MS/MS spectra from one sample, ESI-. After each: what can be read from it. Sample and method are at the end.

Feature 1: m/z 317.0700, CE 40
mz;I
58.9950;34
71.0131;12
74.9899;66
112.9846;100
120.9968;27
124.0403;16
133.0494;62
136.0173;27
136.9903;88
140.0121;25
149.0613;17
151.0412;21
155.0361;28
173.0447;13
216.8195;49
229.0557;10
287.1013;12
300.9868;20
No confident formula. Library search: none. The spectrum may be mixed. Eluted at 292 s.

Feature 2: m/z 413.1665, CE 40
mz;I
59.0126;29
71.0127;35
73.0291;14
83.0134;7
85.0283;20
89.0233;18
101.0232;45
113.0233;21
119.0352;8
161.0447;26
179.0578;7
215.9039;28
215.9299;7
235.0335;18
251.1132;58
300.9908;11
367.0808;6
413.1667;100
No confident formula. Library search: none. Eluted at 288 s.

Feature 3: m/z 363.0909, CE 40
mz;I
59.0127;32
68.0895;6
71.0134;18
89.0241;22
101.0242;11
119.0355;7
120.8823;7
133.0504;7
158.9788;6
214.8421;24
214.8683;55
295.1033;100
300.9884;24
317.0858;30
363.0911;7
Best ion formula, uncertain: C12H20NaO11-. Another ion of the same compound would help confirm this. Eluted at 289 s.

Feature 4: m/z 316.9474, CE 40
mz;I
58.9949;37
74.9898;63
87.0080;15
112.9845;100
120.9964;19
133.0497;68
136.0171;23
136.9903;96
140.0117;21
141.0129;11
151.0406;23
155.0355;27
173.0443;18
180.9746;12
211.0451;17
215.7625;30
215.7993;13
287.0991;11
No confident formula. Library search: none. The spectrum may be mixed. Eluted at 292 s.

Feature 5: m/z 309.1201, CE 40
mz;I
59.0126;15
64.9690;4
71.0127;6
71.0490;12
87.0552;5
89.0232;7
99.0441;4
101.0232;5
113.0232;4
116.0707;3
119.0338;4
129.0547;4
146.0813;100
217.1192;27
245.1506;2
Ranked ion formulas (unconfirmed): C13H17N4O5- 0.48. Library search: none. The spectrum may be mixed. Eluted at 288 s.

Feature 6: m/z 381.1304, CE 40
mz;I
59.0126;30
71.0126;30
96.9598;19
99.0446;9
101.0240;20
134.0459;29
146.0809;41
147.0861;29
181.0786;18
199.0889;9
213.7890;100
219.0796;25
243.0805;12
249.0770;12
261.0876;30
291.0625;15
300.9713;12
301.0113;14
No confident formula. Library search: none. The spectrum may be mixed. Eluted at 291 s.

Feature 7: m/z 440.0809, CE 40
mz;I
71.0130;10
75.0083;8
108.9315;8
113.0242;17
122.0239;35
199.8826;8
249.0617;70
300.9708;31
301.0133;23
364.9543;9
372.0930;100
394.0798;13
Best ion formula, uncertain: C16H19NNaO12-. Another ion of the same compound would help confirm this. Eluted at 289 s.

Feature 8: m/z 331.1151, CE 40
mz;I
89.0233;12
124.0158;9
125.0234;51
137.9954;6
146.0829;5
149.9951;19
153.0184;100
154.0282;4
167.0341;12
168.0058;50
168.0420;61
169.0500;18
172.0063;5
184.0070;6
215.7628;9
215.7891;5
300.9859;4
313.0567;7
Ranked ion formulas (unconfirmed): C13H19N2O8- 0.48. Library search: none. The spectrum may be mixed. Eluted at 290 s.

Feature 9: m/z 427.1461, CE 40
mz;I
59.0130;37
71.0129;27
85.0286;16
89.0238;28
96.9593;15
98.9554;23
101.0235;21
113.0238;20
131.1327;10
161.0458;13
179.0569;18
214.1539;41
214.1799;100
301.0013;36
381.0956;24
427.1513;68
No confident formula. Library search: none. Eluted at 289 s.

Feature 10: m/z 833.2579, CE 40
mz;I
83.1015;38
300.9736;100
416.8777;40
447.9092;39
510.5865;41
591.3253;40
Best ion formula, uncertain: C32H49O25-. Another ion of the same compound would help confirm this. Some main peaks are unassigned, so the spectrum may be mixed. Eluted at 289 s.

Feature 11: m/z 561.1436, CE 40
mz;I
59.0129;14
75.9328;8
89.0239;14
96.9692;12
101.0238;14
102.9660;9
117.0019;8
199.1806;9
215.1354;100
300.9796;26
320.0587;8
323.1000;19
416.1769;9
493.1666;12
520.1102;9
Best ion formula, uncertain: C21H30NaO16-. Another ion of the same compound would help confirm this. Some main peaks are unassigned, so the spectrum may be mixed. Eluted at 290 s.

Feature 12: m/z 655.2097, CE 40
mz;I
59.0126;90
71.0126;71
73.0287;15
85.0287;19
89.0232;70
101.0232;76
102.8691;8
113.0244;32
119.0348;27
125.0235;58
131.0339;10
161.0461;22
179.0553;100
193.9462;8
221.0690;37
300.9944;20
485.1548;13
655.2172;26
Best ion formula, uncertain: C26H39O19-. (p = 0.83). Eluted at 290 s.
Peak assignments: 59.0126 = C2H3O2-; 71.0126 = C3H3O2-; 73.0287 = C3H5O2-; 85.0287 = C4H5O2-; 89.0232 = C3H5O3-; 101.0232 = C4H5O3-; 113.0244 = C5H5O3-; 119.0348 = C4H7O4-; 125.0235 = C6H5O3-; 131.0339 = C5H7O4-; 179.0553 = C6H11O6-

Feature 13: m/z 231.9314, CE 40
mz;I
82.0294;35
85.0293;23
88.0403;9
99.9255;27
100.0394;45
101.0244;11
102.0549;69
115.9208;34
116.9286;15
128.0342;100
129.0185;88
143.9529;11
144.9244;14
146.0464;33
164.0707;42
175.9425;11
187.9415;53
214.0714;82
Likely inorganic or metal-containing ion. This scan alone may not settle the call. (p = 0.78) The spectrum may be mixed. Eluted at 290 s.

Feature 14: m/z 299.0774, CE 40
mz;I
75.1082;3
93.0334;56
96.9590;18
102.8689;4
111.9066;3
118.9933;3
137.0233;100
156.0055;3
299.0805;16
Likely formula C13H16O8 ([M-H]-, ion C13H15O8-). (p = 0.77). Eluted at 289 s.
Peak assignments: 93.0334 = C6H5O-; 137.0233 = C7H5O3- (loss of C6H10O5)

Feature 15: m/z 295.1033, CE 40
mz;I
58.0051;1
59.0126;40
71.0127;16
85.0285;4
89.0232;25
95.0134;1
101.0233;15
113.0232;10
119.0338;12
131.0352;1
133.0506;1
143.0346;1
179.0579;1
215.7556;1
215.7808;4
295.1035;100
No confident formula. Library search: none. Eluted at 292 s.

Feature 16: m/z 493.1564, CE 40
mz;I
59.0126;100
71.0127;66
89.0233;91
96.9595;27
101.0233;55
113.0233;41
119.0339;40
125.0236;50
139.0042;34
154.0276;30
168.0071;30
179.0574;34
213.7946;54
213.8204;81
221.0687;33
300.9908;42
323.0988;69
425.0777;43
Ion formula C20H29O14-; adduct and structure open. This scan alone may not settle the call. Eluted at 291 s.

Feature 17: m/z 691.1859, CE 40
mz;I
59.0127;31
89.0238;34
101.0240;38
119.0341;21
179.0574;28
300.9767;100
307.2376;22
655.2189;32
Best ion formula, uncertain: C26H40ClO19-. Another ion of the same compound would help confirm this. Eluted at 288 s.

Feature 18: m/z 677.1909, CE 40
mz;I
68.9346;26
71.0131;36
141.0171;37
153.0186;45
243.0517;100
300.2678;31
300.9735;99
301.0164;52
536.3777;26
Best ion formula, uncertain: C26H38NaO19-. Another ion of the same compound would help confirm this. Eluted at 288 s.

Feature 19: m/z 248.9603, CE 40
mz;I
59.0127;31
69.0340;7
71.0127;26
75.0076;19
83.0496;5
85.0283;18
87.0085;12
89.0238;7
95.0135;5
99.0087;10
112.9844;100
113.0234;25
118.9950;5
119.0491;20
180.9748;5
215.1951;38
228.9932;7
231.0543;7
Probably not a sample metabolite as such: salt cluster ion, C4H4O8Na3-. This scan alone may not settle the call. (p = 0.94) The spectrum may be mixed. Eluted at 291 s.

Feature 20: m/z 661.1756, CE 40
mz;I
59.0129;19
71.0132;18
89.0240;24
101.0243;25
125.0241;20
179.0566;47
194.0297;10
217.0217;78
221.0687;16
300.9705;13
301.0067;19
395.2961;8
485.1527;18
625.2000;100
Best ion formula, uncertain: C25H38ClO18-. Eluted at 291 s.

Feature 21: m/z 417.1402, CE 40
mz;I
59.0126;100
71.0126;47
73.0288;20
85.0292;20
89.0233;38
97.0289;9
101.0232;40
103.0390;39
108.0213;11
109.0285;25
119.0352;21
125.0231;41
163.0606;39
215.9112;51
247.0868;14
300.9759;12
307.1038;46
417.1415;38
Tentatively CC1OC(OCC2OC(Oc3ccc(O)cc3)C(O)C(O)C2O)C(O)C(O)C1O or a related isomer (C18H26O11, [M-H]-). (p = 0.51). Eluted at 288 s.
Peak assignments: 59.0126 = C2H3O2-; 71.0126 = C3H3O2-; 73.0288 = C3H5O2-; 85.0292 = C4H5O2-; 89.0233 = C3H5O3-; 97.0289 = C5H5O2-; 101.0232 = C4H5O3-; 103.0390 = C4H7O3-; 108.0213 = C6H4O2-•; 109.0285 = C6H5O2-; 119.0352 = C4H7O4-; 125.0231 = C6H5O3-; 163.0606 = C6H11O5-; 417.1415 = precursor
Candidates for C18H26O11 [M-H]-, with the chance of each: CC1OC(OCC2OC(Oc3ccc(O)cc3)C(O)C(O)C2O)C(O)C(O)C1O: 0.35; Orcinol 1-O-apiofuranosyl-(1->6)-glucopyranoside, Cc1cc(O)cc(OC2OC(COC3OCC(O)(CO)C3O)C(O)C(O)C2O)c1: 0.06; CC1OC(OCC2OC(Oc3cccc(O)c3)C(O)C(O)C2O)C(O)C(O)C1O (in silico): 0.05; none of these: 0.54

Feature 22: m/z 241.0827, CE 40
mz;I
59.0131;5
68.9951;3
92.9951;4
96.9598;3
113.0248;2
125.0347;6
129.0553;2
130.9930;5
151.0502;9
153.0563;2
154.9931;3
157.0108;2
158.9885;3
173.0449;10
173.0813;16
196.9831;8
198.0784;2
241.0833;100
Ranked ion formulas (unconfirmed): C10H13N2O5- 0.67. Top candidate: [M-H]- of C10H14N2O5. Under C10H13N2O5-: assigned ions: 173.0813 C8H13O4-, 173.0449 C7H9O5-, 151.0502 C7H7N2O2-, 129.0553 C6H9O3-, 125.0347 C5H5N2O2-, 59.0131 C2H3O2-. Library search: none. Eluted at 290 s.

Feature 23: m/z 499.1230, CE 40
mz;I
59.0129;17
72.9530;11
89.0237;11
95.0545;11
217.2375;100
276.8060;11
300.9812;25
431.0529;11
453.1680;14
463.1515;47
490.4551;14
Ion formula C19H28ClO13-; adduct and structure open. Another ion of the same compound would help confirm this. Some main peaks are unassigned, so the spectrum may be mixed. Eluted at 291 s.

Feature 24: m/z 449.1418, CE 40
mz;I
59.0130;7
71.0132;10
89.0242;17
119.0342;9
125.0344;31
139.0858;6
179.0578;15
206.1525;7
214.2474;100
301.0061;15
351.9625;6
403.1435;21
Losses from the precursor: C12H20O10 to 125.0344. No confident formula. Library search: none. Eluted at 289 s.

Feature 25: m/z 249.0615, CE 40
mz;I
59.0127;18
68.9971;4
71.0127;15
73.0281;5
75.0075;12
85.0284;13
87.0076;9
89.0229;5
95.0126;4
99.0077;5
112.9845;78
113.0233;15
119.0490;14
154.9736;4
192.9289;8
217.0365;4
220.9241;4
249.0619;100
No confident formula. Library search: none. The spectrum may be mixed. Eluted at 291 s.

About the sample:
Species: Triticum aestivum
Mass spectrometer: Thermo Q Exactive HF-X Orbitrap
Preparation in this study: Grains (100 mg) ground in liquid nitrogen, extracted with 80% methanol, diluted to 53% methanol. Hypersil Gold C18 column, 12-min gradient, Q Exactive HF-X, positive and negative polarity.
Strain: Zhoumai 22
Material: grain
Method: negative polarity, C18
Extract: 80% methanol
Sample metadata: sample source: wheat grains
Study: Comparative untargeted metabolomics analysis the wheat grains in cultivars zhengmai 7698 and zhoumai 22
